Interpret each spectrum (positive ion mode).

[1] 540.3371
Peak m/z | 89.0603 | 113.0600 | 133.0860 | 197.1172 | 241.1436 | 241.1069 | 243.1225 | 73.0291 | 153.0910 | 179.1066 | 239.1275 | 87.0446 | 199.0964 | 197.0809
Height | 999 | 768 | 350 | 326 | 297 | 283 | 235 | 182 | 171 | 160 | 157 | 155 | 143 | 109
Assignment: Ion formula probably C25H50NO11+. Elutes at 302 s.
Peaks:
73.0291 = C3H5O2+
87.0446 = C4H7O2+
89.0603 = C4H9O2+
113.0600 = C6H9O2+
153.0910 = C9H13O2+
179.1066 = C11H15O2+
197.0809 = C10H13O4+
197.1172 = C11H17O3+
199.0964 = C10H15O4+
239.1275 = C13H19O4+
241.1069 = C12H17O5+
241.1436 = C13H21O4+
243.1225 = C12H19O5+

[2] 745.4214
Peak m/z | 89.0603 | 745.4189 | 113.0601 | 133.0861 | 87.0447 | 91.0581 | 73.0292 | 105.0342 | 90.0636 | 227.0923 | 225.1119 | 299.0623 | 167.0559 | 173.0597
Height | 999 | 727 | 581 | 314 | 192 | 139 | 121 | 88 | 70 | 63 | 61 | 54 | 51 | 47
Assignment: [M+Na]+ of C32H66O17; best candidate, uncertain: HO-PEG16-OH, OCCOCCOCCOCCOCCOCCOCCOCCOCCOCCOCCOCCOCCOCCOCCOCCO. This ion alone may not settle the call. Elutes at 306 s.
Peaks:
73.0292 = C3H5O2+
87.0447 = C4H7O2+
89.0603 = C4H9O2+
105.0342 = C7H5O+
113.0601 = C6H9O2+
167.0559 = C5H11O6+
745.4189 = C32H66NaO17+ (precursor)

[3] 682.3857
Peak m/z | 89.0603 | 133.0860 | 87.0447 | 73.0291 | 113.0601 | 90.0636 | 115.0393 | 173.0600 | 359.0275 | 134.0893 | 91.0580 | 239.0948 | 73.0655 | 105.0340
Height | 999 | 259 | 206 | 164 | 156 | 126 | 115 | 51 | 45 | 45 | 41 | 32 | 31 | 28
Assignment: C28H60NO17+; most likely C28H56O17 as [M+NH4]+. No structure assigned. Class: Organooxygen compounds. Elutes at 302 s.
Peaks:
73.0291 = C3H5O2+
87.0447 = C4H7O2+
89.0603 = C4H9O2+
113.0601 = C6H9O2+
115.0393 = C5H7O3+
Ranked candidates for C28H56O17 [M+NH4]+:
OCCOCCOCCOCCOCCOCCOCCOCCOCCOCCOCCOC1OC(CO)C(O)C(O)C1O (in silico) (0.16)
not listed (0.84)

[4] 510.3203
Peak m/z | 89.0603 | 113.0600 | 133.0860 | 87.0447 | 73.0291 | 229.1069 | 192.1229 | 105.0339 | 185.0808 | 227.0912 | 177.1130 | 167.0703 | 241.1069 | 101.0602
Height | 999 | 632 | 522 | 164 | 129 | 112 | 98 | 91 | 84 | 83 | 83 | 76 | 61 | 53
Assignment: Ion formula probably C31H44NO5+. The call may need more than this one scan. Elutes at 305 s.
Peaks:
73.0291 = C3H5O2+
87.0447 = C4H7O2+
101.0602 = C5H9O2+
105.0339 = C7H5O+
113.0600 = C6H9O2+
167.0703 = C9H11O3+
185.0808 = C9H13O4+
192.1229 = C8H18NO4+
227.0912 = C11H15O5+
229.1069 = C11H17O5+
241.1069 = C12H17O5+

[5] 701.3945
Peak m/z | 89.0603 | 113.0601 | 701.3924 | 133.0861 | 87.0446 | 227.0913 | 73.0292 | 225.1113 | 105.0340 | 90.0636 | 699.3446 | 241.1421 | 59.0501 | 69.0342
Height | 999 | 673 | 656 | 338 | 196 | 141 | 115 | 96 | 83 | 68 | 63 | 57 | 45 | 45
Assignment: [M+Na]+ of C30H62O16, probably HO-PEG15-OH, OCCOCCOCCOCCOCCOCCOCCOCCOCCOCCOCCOCCOCCOCCOCCO. Class: Organooxygen compounds. This ion alone may not settle the call. Elutes at 304 s.
Peaks:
59.0501 = C3H7O+
69.0342 = C4H5O+
73.0292 = C3H5O2+
87.0446 = C4H7O2+
89.0603 = C4H9O2+
105.0340 = C7H5O+
113.0601 = C6H9O2+
701.3924 = C30H62NaO16+ (precursor)

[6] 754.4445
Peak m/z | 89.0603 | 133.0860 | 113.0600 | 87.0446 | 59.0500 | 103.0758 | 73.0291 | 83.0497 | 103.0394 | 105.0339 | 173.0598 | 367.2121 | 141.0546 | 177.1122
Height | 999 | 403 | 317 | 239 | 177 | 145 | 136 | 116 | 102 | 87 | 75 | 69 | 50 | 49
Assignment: Small ions: 89.0603 C4H9O2+, 87.0446 C4H7O2+, 73.0291 C3H5O2+, 59.0500 C3H7O+. Commonly read as 89.0603 (polyethylene glycol unit), though other structures fit. Elutes at 303 s.

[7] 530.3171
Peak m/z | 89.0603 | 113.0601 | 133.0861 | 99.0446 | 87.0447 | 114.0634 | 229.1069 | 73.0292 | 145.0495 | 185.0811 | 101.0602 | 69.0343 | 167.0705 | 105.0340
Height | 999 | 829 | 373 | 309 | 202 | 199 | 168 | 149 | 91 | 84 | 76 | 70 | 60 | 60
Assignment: Formula candidates: C23H48NO12+ (score 0.58, explains 91%). The first would be C23H44O12 as [M+NH4]+. Under C23H48NO12+: peaks explained: 229.1069 C11H17O5+, 185.0811 C9H13O4+, 167.0705 C9H11O3+, 145.0495 C6H9O4+, 113.0601 C6H9O2+, 105.0340 C7H5O+, 101.0602 C5H9O2+, 99.0446 C5H7O2+, 89.0603 C4H9O2+, 87.0447 C4H7O2+, 73.0292 C3H5O2+, 69.0343 C4H5O+. Elutes at 303 s.

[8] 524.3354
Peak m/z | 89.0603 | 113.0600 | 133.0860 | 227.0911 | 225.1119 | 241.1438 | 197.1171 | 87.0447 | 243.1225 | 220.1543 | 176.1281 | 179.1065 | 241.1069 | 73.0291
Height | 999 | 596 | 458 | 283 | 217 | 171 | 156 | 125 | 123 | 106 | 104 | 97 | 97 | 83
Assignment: Formula candidates: C25H51NO8P+ (score 0.30, explains 100%). Small ions: 89.0603 C4H9O2+, 87.0447 C4H7O2+, 73.0291 C3H5O2+. Commonly read as 89.0603 (polyethylene glycol unit), though other structures fit. Elutes at 303 s.

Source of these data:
Source: Theonella swinhoei
MS platform: Q Exactive
Sample metadata: strain: yellow chemotype
Project: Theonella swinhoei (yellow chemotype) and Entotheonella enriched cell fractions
